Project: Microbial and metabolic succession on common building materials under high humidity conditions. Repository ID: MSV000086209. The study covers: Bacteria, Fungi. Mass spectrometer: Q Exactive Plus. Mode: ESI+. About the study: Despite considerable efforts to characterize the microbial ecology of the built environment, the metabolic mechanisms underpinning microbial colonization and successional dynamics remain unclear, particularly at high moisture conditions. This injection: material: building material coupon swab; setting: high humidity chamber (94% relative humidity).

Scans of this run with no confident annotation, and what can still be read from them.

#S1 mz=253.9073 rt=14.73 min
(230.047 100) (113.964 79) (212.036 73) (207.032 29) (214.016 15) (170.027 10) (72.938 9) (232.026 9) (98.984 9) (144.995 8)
No annotation.

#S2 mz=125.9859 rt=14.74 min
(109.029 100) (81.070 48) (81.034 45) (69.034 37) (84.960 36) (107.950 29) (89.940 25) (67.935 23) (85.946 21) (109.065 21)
Probably not a sample metabolite as such: calcium adduct ion, CaC3H4NO2+. This scan alone may not settle the call.

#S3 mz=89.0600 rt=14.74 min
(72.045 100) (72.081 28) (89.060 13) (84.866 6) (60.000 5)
Ion formula C4H9O2+; adduct and structure open. This scan alone may not settle the call. Some main peaks are unassigned, so the spectrum may be mixed.
